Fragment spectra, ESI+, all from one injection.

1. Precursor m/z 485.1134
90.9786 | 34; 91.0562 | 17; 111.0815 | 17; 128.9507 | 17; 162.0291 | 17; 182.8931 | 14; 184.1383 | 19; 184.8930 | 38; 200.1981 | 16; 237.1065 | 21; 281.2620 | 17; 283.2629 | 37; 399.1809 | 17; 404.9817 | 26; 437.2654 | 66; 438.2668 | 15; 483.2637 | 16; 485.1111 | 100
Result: Tentative composition C23H21F3N2NaO3S+. This ion alone may not settle the call. Elutes at 6.8 min.

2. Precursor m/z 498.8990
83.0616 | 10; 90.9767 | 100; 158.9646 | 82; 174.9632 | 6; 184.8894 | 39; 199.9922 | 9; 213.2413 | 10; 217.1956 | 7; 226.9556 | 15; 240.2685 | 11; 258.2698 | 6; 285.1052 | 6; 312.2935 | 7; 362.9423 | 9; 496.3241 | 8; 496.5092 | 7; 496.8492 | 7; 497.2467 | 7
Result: Likely inorganic or metal-containing ion. A better scan would help confirm this. Confidence 0.75. Elutes at 6.9 min.

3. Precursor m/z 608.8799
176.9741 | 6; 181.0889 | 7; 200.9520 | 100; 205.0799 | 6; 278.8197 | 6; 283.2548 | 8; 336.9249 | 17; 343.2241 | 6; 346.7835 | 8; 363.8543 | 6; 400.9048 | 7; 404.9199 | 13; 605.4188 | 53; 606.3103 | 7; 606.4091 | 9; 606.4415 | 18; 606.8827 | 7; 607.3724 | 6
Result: Likely inorganic or metal-containing ion. A better scan would help confirm this. Confidence 0.54. Elutes at 6.7 min.

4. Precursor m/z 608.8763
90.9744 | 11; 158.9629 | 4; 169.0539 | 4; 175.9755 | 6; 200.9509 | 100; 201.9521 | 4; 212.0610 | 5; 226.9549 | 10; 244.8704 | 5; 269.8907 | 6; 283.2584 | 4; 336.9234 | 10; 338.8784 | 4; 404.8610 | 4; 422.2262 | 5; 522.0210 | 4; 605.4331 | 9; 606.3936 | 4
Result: Likely inorganic or metal-containing ion. Confidence 0.80. Elutes at 6.8 min.

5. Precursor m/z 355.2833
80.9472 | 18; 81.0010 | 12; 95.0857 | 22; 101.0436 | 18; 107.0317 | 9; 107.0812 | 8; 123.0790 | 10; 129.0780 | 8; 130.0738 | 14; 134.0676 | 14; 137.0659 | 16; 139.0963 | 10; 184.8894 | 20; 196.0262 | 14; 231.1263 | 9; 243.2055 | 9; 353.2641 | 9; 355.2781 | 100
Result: Fragments with one fitting formula: 107.0812 C3H11N2O2+, 95.0857 C7H11+. Elutes at 6.7 min.

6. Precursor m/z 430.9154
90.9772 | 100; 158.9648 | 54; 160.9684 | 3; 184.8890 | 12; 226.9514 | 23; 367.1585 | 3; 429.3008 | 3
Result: Likely inorganic or metal-containing ion. Confidence 0.80. Elutes at 7.0 min.

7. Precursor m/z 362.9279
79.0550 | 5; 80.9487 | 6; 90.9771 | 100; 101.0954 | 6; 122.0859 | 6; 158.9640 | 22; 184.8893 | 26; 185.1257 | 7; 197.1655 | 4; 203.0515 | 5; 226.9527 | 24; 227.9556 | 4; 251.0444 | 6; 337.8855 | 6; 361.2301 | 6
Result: Likely inorganic or metal-containing ion. Confidence 0.80. Elutes at 6.8 min.

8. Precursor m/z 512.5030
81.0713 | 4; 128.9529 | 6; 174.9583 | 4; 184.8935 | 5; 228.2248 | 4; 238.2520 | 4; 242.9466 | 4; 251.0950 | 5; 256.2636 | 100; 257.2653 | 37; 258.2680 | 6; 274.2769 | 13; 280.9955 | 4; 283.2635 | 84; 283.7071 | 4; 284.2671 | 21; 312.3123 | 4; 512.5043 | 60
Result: The ion is C32H66NO3+. A better scan would help confirm this. Confidence 0.91. Elutes at 6.7 min.
Annotated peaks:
- 512.5043 = C32H66NO3+ precursor
- 283.2635 = C18H35O2+
- 256.2636 = C16H34NO+

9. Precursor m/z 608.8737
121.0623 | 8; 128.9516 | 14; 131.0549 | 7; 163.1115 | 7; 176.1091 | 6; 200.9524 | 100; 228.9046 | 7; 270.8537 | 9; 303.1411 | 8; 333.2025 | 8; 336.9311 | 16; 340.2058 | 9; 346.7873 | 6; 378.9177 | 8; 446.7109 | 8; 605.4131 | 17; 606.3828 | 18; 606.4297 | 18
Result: Likely inorganic or metal-containing ion. A better scan would help confirm this. Confidence 0.57. Elutes at 6.7 min.

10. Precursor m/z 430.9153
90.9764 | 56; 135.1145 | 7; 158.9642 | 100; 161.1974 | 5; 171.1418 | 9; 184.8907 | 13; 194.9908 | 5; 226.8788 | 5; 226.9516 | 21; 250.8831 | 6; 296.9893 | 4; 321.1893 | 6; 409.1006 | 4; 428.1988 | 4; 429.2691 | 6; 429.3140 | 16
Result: Likely salt cluster ion: C6H6O12Na7+. Confidence 0.84. Elutes at 6.8 min.

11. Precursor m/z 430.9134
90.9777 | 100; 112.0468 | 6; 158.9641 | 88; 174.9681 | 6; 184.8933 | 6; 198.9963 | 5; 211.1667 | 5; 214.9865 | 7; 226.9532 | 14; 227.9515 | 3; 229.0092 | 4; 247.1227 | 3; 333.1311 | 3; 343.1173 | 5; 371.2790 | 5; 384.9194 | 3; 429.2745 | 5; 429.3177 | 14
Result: Likely salt cluster ion: C6H6O12Na7+. Confidence 0.84. Elutes at 6.8 min.

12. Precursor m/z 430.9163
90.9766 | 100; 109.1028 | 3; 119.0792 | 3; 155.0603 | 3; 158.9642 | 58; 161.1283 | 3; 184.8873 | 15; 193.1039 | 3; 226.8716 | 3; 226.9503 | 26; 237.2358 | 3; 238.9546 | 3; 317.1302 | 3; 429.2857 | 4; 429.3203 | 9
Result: Likely salt cluster ion: C6H6O12Na7+. Confidence 0.84. Elutes at 6.9 min.

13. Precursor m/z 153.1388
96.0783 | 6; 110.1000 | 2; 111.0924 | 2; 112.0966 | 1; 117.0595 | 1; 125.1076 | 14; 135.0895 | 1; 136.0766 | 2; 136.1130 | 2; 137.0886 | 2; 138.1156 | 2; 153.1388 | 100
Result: The ion is C9H17N2+. A better scan would help confirm this. Confidence 0.98. Elutes at 7.0 min.
Annotated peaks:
- 153.1388 = C9H17N2+ precursor
- 136.1130 = C9H14N+ (NH3 lost)
- 125.1076 = C7H13N2+ (C2H4 lost)
- 111.0924 = C6H11N2+ (C3H6 lost)

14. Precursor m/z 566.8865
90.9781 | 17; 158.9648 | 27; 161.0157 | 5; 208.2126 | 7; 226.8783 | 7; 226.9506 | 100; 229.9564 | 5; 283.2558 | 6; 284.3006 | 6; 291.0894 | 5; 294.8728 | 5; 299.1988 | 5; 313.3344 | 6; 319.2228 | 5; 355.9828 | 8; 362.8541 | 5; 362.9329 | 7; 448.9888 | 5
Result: Likely inorganic or metal-containing ion. A better scan would help confirm this. Confidence 0.78. Elutes at 6.9 min.

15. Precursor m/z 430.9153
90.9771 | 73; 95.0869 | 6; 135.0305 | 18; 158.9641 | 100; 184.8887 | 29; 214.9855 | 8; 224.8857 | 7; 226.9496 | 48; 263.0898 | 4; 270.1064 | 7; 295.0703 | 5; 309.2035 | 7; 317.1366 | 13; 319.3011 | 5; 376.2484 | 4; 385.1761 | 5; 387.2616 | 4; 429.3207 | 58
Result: Likely inorganic or metal-containing ion. Confidence 0.80. Elutes at 6.8 min.

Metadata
Organism or sample type: Cutibacterium acnes
Mass spectrometer: maXis
This injection: medium: reinforced clostridial medium with bile salts; time: 72 h anaerobic incubation; method: polar C18 reverse phase, positive ESI, maXis Q-ToF; strain: Propionibacterium acnes HL001PA1; extract: methanol; material: bacterial culture
Dataset: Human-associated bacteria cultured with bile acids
